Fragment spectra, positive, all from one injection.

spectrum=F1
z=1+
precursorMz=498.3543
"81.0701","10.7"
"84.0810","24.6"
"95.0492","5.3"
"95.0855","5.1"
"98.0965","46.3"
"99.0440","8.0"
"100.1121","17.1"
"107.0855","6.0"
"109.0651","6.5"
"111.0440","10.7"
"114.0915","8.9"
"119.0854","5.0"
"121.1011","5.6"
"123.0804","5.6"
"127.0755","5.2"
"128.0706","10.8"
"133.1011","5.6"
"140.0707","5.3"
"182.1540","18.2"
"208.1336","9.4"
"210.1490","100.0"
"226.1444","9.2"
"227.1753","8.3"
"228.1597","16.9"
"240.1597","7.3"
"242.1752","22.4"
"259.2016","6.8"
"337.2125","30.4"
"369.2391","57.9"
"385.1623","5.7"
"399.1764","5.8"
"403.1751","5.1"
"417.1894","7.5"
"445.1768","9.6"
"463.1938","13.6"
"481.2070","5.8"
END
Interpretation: Likely formula C26H47N3O6 ([M+H]+, ion C26H48N3O6+). Retention 407 s.
Assigned peaks: 369.2391 C19H33N2O5+ (C7H15NO lost); 337.2125 C18H29N2O4+ (C8H19NO2 lost); 259.2016 C13H27N2O3+; 242.1752 C13H24NO3+; 240.1597 C13H22NO3+; 228.1597 C12H22NO3+; 227.1753 C12H23N2O2+; 226.1444 C12H20NO3+; 210.1490 C12H20NO2+; 208.1336 C12H18NO2+; 182.1540 C11H20NO+; 140.0707 C7H10NO2+; 133.1011 C10H13+; 128.0706 C6H10NO2+; 127.0755 C7H11O2+; 123.0804 C8H11O+; 121.1011 C9H13+; 119.0854 C9H11+; 114.0915 C6H12NO+; 111.0440 C6H7O2+; 109.0651 C7H9O+; 107.0855 C8H11+; 100.1121 C6H14N+; 99.0440 C5H7O2+; 98.0965 C6H12N+; 95.0855 C7H11+; 95.0492 C6H7O+; 84.0810 C5H10N+; 81.0701 C6H9+

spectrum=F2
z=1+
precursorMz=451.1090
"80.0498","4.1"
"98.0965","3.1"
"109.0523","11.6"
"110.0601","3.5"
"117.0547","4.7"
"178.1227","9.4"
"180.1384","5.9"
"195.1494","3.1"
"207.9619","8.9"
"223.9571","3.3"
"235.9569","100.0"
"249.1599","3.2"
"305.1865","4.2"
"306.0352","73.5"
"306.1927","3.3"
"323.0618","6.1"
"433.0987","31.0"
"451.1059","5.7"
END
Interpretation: Precursor loses H2O to 433.0987. Ranked ion formulas (unconfirmed): C21H24ClN2O5S+ 0.46. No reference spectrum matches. Retention 394 s.

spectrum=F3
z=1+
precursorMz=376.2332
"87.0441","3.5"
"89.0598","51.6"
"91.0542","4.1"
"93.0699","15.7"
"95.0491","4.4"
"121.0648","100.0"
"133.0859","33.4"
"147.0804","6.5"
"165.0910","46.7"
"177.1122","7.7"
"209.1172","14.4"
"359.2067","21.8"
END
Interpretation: Likely OCCOCCOCCOCCOCCOCCOc1ccccc1 (C18H30O7, [M+NH4]+). Retention 400 s.
Chance of each structure for C18H30O7 [M+NH4]+: OCCOCCOCCOCCOCCOCCOc1ccccc1 78%; other 22%
Assigned peaks: 359.2067 C18H31O7+ (NH3 lost); 177.1122 C8H17O4+ (C10H17NO3 lost); 165.0910 C10H13O2+; 147.0804 C10H11O+; 133.0859 C6H13O3+; 121.0648 C8H9O+; 95.0491 C6H7O+; 93.0699 C7H9+; 91.0542 C7H7+; 89.0598 C4H9O2+

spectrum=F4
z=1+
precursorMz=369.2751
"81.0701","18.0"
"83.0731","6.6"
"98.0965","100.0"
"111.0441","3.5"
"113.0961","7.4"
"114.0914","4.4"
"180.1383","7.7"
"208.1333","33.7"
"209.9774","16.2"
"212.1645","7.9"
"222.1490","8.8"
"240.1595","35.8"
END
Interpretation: Likely formula C20H36N2O4 ([M+H]+, ion C20H37N2O4+). Retention 409 s.
Assigned peaks: 240.1595 C13H22NO3+ (C7H15NO lost); 222.1490 C13H20NO2+ (C7H17NO2 lost); 212.1645 C12H22NO2+ (C8H15NO2 lost); 208.1333 C12H18NO2+ (C8H19NO2 lost); 180.1383 C11H18NO+ (C9H19NO3 lost); 114.0914 C6H12NO+; 113.0961 C7H13O+; 98.0965 C6H12N+; 81.0701 C6H9+

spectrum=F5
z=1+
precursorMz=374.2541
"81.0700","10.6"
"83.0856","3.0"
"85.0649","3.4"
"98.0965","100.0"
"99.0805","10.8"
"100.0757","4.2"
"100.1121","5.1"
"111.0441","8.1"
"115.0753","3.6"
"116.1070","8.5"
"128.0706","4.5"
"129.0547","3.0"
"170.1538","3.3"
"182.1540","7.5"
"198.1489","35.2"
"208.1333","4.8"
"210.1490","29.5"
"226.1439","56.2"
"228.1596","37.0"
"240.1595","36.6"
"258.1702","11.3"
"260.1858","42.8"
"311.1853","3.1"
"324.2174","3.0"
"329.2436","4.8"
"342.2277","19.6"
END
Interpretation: Tentative composition C19H36NO6+. This ion alone may not settle the call. Retention 407 s.
Assigned peaks: 342.2277 C18H32NO5+ (CH4O lost); 260.1858 C13H26NO4+ (C6H10O2 lost); 258.1702 C13H24NO4+ (C6H12O2 lost); 240.1595 C13H22NO3+ (C6H14O3 lost); 228.1596 C12H22NO3+ (C7H14O3 lost); 226.1439 C12H20NO3+ (C7H16O3 lost); 210.1490 C12H20NO2+ (C7H16O4 lost); 198.1489 C11H20NO2+ (C8H16O4 lost); 182.1540 C11H20NO+ (C8H16O5 lost); 128.0706 C6H10NO2+; 116.1070 C6H14NO+; 111.0441 C6H7O2+; 100.1121 C6H14N+; 100.0757 C5H10NO+; 99.0805 C6H11O+; 98.0965 C6H12N+; 81.0700 C6H9+

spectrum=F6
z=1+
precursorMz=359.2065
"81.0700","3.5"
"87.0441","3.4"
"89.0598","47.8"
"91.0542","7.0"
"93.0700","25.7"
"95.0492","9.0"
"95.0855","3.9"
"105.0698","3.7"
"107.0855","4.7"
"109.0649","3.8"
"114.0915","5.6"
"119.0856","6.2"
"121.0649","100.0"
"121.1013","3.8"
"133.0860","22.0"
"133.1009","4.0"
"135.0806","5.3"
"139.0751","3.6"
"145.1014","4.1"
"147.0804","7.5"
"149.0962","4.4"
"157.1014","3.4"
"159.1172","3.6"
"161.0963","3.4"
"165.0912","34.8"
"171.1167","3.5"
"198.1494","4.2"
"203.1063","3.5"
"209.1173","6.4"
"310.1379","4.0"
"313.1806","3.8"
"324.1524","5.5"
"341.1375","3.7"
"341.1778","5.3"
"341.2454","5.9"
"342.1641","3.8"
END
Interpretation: [M+H]+ of C18H30O7; best candidate, uncertain: OCCOCCOCCOCCOCCOCCOc1ccccc1. Retention 402 s.
Chance of each structure for C18H30O7 [M+H]+: OCCOCCOCCOCCOCCOCCOc1ccccc1 64%; other 36%
Assigned peaks: 209.1173 C12H17O3+ (C6H14O4 lost); 165.0912 C10H13O2+ (C8H18O5 lost); 149.0962 C10H13O+; 147.0804 C10H11O+; 145.1014 C11H13+; 135.0806 C9H11O+; 133.1009 C10H13+; 133.0860 C6H13O3+; 121.0649 C8H9O+; 119.0856 C9H11+; 107.0855 C8H11+; 95.0492 C6H7O+; 93.0700 C7H9+; 91.0542 C7H7+; 89.0598 C4H9O2+

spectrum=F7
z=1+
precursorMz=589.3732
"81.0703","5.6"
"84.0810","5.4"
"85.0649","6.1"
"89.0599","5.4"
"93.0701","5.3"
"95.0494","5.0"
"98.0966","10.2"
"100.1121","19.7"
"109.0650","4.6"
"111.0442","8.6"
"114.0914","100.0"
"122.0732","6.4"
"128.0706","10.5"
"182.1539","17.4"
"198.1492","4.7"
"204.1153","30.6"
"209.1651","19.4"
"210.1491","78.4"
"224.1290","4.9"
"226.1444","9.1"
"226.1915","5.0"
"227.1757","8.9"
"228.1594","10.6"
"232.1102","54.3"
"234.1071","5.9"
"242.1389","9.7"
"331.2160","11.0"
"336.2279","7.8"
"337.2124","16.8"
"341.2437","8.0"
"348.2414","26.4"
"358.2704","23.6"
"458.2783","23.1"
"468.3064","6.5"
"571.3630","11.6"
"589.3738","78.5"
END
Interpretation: Precursor loses H2O to 571.3630. Low-mass fragments fit 128.0706 C6H10NO2+, 114.0914 C6H12NO+, 111.0442 C6H7O2+, 100.1121 C6H14N+, 98.0966 C6H12N+, 93.0701 C7H9+, 89.0599 C4H9O2+, 85.0649 C5H9O+, 84.0810 C5H10N+, 81.0703 C6H9+. No confident formula. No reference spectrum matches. Retention 397 s.

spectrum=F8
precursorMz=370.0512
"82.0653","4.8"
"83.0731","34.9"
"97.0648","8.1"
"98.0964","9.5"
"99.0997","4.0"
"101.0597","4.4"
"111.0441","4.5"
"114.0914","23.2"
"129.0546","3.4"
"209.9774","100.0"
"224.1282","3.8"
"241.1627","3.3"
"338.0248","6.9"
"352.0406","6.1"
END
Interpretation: Likely metal adduct ion. Retention 410 s.

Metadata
Source given for the study: environmental samples
Mass spectrometer: Q Exactive
Study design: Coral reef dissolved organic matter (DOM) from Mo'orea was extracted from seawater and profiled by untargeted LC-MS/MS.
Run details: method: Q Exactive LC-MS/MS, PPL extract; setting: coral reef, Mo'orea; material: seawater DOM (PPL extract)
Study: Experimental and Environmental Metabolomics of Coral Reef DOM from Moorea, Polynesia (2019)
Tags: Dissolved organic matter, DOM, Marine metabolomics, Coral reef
